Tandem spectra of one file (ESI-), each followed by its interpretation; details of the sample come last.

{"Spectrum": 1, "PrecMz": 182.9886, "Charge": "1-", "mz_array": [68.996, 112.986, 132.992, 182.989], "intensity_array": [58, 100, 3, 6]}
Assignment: Ion formula probably C3HF6O2-. Estimated probability 0.82. Observed at 3.0 min. CE 40.

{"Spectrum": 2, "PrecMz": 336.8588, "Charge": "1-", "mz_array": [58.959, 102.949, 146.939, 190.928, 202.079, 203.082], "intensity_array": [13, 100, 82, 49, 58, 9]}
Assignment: Reads as inorganic or metal-containing ion. Estimated probability 0.80. Observed at 3.0 min. CE 40.

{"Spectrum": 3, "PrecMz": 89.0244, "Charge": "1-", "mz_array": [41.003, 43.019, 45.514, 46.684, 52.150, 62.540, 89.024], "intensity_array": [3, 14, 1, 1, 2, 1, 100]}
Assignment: The ion is C3H5O3-. Estimated probability 1.00. Observed at 3.2 min. CE 40.

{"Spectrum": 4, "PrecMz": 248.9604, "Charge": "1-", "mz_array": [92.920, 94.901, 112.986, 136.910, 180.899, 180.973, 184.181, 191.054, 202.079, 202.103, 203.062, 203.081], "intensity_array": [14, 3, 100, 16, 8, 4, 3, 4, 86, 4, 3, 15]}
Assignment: Reads as inorganic or metal-containing ion. Estimated probability 0.80. Observed at 3.4 min. CE 40.

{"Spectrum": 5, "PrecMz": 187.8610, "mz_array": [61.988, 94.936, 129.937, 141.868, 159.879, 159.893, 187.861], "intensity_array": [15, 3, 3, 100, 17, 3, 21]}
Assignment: Reads as inorganic or metal-containing ion. Estimated probability 0.80. Observed at 3.1 min. CE 40.

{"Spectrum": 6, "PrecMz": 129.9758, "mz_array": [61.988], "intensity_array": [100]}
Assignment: Probably not a sample metabolite as such: salt cluster ion, CHNO5Na-. A better scan would help confirm this. Estimated probability 0.95. Observed at 3.3 min. CE 40.

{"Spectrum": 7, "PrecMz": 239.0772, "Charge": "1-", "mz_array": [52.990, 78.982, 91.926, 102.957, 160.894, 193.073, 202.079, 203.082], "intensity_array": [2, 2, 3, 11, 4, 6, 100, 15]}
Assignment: Ion formula probably C8H15O8-. Some main peaks are unassigned, so the spectrum may be mixed. Observed at 3.3 min. CE 40.

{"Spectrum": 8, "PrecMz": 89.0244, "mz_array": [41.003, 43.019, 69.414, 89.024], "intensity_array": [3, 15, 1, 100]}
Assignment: The ion is C3H5O3-. Estimated probability 1.00. Observed at 3.1 min. CE 40.

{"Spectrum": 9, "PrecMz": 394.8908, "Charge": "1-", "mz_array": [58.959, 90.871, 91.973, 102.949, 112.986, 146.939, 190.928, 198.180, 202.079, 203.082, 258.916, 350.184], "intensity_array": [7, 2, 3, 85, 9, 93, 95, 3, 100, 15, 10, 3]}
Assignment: Reads as inorganic or metal-containing ion. Estimated probability 0.80. Observed at 3.3 min. CE 40.

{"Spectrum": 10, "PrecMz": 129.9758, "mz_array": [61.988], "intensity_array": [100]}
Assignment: Probably not a sample metabolite as such: salt cluster ion, CHNO5Na-. A better scan would help confirm this. Estimated probability 0.95. Observed at 3.2 min. CE 40.

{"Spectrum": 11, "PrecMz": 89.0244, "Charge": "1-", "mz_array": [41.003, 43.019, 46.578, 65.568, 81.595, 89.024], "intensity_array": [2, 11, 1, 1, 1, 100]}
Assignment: The ion is C3H5O3-. Estimated probability 1.00. Observed at 3.2 min. CE 40.

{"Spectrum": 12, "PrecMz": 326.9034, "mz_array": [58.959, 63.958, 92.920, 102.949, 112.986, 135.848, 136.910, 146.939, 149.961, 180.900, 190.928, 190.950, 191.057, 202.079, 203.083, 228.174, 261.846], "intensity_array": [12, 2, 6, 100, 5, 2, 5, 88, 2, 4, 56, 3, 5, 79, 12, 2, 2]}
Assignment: Reads as inorganic or metal-containing ion. Estimated probability 0.80. Observed at 3.3 min. CE 40.

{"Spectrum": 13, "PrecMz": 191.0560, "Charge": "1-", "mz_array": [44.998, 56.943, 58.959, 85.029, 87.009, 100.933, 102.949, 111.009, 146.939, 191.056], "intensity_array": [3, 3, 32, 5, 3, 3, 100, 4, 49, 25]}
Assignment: Ion formula probably C7H11O6-. The call may need more than this one scan. Some main peaks are unassigned, so the spectrum may be mixed. The spectrum may be mixed. Observed at 3.1 min. CE 40.

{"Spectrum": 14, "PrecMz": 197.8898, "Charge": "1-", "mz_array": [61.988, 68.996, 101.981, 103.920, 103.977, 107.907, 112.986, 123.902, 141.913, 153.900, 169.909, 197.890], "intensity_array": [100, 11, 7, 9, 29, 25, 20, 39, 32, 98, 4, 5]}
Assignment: Reads as inorganic or metal-containing ion. Estimated probability 0.80. Observed at 3.0 min. CE 40.

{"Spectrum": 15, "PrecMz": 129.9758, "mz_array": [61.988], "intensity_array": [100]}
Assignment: Probably not a sample metabolite as such: salt cluster ion, CHNO5Na-. A better scan would help confirm this. Estimated probability 0.95. Observed at 3.3 min. CE 40.

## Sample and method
Instrument: Thermo Orbitrap Exploris 240
Sample metadata: run type: pooled QC; material: Plant; tissue factor: Pooled Sample; chromatography: HILIC; Acquity BEH (50 mm length × 2.1 mm i.d. 1.7 µm particle size); treatment factor: No Treatment
Project: Untargeted analysis of Gastrolobium bilobum
